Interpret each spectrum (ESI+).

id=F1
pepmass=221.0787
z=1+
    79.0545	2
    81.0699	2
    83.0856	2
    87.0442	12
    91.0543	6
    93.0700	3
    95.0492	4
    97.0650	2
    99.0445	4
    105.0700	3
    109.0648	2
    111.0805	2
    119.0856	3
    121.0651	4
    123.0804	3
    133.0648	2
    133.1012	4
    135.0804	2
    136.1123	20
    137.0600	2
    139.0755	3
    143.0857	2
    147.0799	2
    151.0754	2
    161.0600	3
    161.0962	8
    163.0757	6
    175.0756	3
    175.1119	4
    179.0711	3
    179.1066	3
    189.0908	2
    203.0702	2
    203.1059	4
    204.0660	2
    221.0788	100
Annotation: Likely formula C10H14O4 ([M+Na]+, ion C10H14NaO4+). (p = 0.78). Retention time: 1.7 min.
Peaks: 79.0545: C6H7+; 81.0699: C6H9+; 83.0856: C6H11+; 87.0442: C4H7O2+; 91.0543: C7H7+; 93.0700: C7H9+; 95.0492: C6H7O+; 97.0650: C6H9O+; 99.0445: C5H7O2+; 105.0700: C8H9+; 109.0648: C7H9O+; 111.0805: C7H11O+; 119.0856: C9H11+; 121.0651: C8H9O+; 133.0648: C9H9O+; 135.0804: C9H11O+; 137.0600: C8H9O2+; 139.0755: C8H11O2+; 147.0799: C10H11O+; 151.0754: C9H11O2+; 161.0600: C10H9O2+; 163.0757: C10H11O2+; 179.0711: C10H11O3+; 221.0788: C10H14NaO4+ precursor

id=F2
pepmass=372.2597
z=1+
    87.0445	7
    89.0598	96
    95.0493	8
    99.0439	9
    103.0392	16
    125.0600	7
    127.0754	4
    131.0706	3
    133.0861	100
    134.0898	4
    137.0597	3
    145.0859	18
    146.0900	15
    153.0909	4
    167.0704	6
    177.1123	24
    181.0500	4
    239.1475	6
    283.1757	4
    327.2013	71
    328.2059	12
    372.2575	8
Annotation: Likely formula C16H34O8 ([M+NH4]+, ion C16H38NO8+). Likely class: Organooxygen compounds. (p = 0.84). Retention time: 1.7 min.
Peaks: 87.0445: C4H7O2+; 89.0598: C4H9O2+; 95.0493: C6H7O+; 99.0439: C5H7O2+; 103.0392: C4H7O3+; 125.0600: C7H9O2+; 133.0861: C6H13O3+; 145.0859: C7H13O3+; 167.0704: C9H11O3+; 177.1123: C8H17O4+; 327.2013: C14H31O8+; 372.2575: C16H38NO8+ precursor
Possible structures for C16H34O8 [M+NH4]+ (probability): CCOCCOCCOCCOCCOCCOCCOCCO: 0.30; CCC(O)COCCOCCOCCOCCOCCOCCO: 0.05; none of these: 0.65

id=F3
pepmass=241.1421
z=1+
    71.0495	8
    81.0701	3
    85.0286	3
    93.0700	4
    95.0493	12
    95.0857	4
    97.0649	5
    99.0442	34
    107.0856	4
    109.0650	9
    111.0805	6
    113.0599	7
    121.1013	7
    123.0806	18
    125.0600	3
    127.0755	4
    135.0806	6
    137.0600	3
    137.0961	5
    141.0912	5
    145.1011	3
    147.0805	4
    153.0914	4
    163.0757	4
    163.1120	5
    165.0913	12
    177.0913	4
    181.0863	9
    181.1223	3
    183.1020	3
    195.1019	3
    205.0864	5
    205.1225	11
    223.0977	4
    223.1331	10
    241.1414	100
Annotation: Ranked ion formulas (unconfirmed): C13H21O4+ 0.80. The first would be C13H20O4 as [M+H]+. Assuming C13H21O4+: fragments: 223.1331 C13H19O3+, 205.1225 C13H17O2+, 195.1019 C11H15O3+, 183.1020 C10H15O3+, 181.1223 C11H17O2+, 181.0863 C10H13O3+, 177.0913 C11H13O2+, 165.0913 C10H13O2+, 163.1120 C11H15O+, 163.0757 C10H11O2+, 153.0914 C9H13O2+, 147.0805 C10H11O+, 145.1011 C11H13+, 141.0912 C8H13O2+, 137.0961 C9H13O+, 137.0600 C8H9O2+, 135.0806 C9H11O+, 127.0755 C7H11O2+, 125.0600 C7H9O2+, 121.1013 C9H13+, 113.0599 C6H9O2+, 111.0805 C7H11O+, 109.0650 C7H9O+, 107.0856 C8H11+, 99.0442 C5H7O2+, 97.0649 C6H9O+, 95.0857 C7H11+, 95.0493 C6H7O+, 93.0700 C7H9+, 85.0286 C4H5O2+, 81.0701 C6H9+, 71.0495 C4H7O+. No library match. Retention time: 1.7 min.

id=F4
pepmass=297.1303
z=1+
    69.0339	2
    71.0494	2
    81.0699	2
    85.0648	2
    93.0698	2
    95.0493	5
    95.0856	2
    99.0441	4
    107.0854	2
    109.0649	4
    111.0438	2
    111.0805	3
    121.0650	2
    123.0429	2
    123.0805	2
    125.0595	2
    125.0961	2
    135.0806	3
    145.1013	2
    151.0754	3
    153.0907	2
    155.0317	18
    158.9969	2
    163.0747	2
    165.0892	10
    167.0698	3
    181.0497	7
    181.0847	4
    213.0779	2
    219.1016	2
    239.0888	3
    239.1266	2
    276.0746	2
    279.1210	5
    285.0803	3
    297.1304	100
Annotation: Best ion formula, uncertain: C13H22NaO6+. (p = 0.63). Retention time: 1.7 min.
Peaks: 69.0339: C4H5O+; 71.0494: C4H7O+; 81.0699: C6H9+; 85.0648: C5H9O+; 93.0698: C7H9+; 95.0493: C6H7O+; 95.0856: C7H11+; 99.0441: C5H7O2+; 107.0854: C8H11+; 109.0649: C7H9O+; 111.0438: C6H7O2+; 111.0805: C7H11O+; 121.0650: C8H9O+; 125.0595: C7H9O2+; 135.0806: C9H11O+; 145.1013: C11H13+; 151.0754: C9H11O2+; 153.0907: C9H13O2+; 155.0317: C5H8NaO4+; 163.0747: C10H11O2+; 165.0892: C8H14NaO2+; 167.0698: C9H11O3+; 181.0847: C8H14NaO3+; 219.1016: C13H15O3+; 239.0888: C10H16NaO5+; 239.1266: C11H20NaO4+; 279.1210: C13H20NaO5+; 297.1304: C13H22NaO6+ precursor

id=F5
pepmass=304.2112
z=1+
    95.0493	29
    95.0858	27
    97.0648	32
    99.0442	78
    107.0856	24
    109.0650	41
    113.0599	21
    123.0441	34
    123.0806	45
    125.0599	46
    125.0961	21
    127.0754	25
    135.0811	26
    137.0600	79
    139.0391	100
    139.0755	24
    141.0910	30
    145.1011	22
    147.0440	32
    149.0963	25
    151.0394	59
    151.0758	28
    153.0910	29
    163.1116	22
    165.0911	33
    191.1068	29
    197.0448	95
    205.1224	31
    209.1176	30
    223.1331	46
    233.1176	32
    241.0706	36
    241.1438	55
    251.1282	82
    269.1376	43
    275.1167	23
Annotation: Best ion formula, uncertain: C15H30NO5+. Another ion of the same compound would help confirm this. (p = 0.77). Retention time: 1.7 min.
Peaks: 95.0493: C6H7O+; 95.0858: C7H11+; 97.0648: C6H9O+; 99.0442: C5H7O2+; 107.0856: C8H11+; 109.0650: C7H9O+; 113.0599: C6H9O2+; 123.0441: C7H7O2+; 125.0599: C7H9O2+; 127.0754: C7H11O2+; 135.0811: C9H11O+; 137.0600: C8H9O2+; 139.0391: C7H7O3+; 139.0755: C8H11O2+; 141.0910: C8H13O2+; 145.1011: C11H13+; 147.0440: C9H7O2+; 149.0963: C10H13O+; 151.0394: C8H7O3+; 151.0758: C9H11O2+; 153.0910: C9H13O2+; 163.1116: C11H15O+; 165.0911: C10H13O2+; 191.1068: C12H15O2+; 205.1224: C13H17O2+; 209.1176: C12H17O3+; 223.1331: C13H19O3+; 241.1438: C13H21O4+

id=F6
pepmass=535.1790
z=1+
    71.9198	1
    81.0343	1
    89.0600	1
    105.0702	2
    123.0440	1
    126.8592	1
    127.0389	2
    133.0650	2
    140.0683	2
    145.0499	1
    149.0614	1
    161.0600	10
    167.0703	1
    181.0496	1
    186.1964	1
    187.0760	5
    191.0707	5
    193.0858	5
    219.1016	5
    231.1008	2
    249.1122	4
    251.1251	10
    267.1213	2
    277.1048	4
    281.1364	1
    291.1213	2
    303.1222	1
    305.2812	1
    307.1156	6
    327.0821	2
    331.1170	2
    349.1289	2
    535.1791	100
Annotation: Likely formula C24H32O12 ([M+Na]+, ion C24H32NaO12+). (p = 0.75). Retention time: 1.7 min.
Peaks: 81.0343: C5H5O+; 89.0600: C4H9O2+; 105.0702: C8H9+; 123.0440: C7H7O2+; 127.0389: C6H7O3+; 133.0650: C9H9O+; 145.0499: C6H9O4+; 161.0600: C10H9O2+; 167.0703: C9H11O3+; 181.0496: C9H9O4+; 187.0760: C12H11O2+; 191.0707: C11H11O3+; 193.0858: C11H13O3+; 219.1016: C13H15O3+; 249.1122: C14H17O4+; 251.1251: C12H20NaO4+; 267.1213: C12H20NaO5+; 277.1048: C13H18NaO5+; 281.1364: C13H22NaO5+; 307.1156: C14H20NaO6+; 349.1289: C18H21O7+; 535.1791: C24H32NaO12+ precursor

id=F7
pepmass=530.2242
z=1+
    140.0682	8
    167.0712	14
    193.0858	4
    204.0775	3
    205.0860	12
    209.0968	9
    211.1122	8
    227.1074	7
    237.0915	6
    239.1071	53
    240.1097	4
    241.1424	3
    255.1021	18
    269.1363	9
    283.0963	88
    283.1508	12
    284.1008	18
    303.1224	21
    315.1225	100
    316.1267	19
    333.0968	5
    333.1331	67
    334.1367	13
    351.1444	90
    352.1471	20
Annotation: Best ion formula, uncertain: C24H36NO12+. (p = 0.59). Retention time: 1.7 min.
Peaks: 167.0712: C9H11O3+; 205.0860: C12H13O3+; 209.0968: C15H13O+; 211.1122: C15H15O+; 227.1074: C15H15O2+; 237.0915: C16H13O2+; 239.1071: C16H15O2+; 255.1021: C16H15O3+; 283.0963: C17H15O4+; 303.1224: C17H19O5+; 333.1331: C18H21O6+; 351.1444: C18H23O7+

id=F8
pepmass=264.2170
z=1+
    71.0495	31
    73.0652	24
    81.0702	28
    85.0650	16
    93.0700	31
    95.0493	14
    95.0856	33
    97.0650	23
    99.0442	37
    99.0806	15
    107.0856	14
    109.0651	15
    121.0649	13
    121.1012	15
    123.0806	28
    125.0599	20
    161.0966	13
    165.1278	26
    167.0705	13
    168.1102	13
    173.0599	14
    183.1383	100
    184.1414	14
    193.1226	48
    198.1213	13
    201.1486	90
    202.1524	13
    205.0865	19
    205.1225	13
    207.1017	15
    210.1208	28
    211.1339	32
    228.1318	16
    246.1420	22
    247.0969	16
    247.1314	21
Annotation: Best ion formula, uncertain: C13H30NO4+. (p = 0.65). Retention time: 1.7 min.
Peaks: 71.0495: C4H7O+; 73.0652: C4H9O+; 81.0702: C6H9+; 85.0650: C5H9O+; 93.0700: C7H9+; 95.0493: C6H7O+; 95.0856: C7H11+; 97.0650: C6H9O+; 99.0442: C5H7O2+; 99.0806: C6H11O+; 107.0856: C8H11+; 109.0651: C7H9O+; 121.0649: C8H9O+; 121.1012: C9H13+; 125.0599: C7H9O2+; 165.1278: C11H17O+; 183.1383: C11H19O2+; 201.1486: C11H21O3+

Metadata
Source: Homo sapiens
Instrument: Q Exactive
Study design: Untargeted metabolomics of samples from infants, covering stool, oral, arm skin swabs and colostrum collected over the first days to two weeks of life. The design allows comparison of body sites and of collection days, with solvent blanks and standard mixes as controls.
Extract: ethanol-water (9:1)
Time: day 5
Method: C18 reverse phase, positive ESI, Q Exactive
Material: arm skin swab
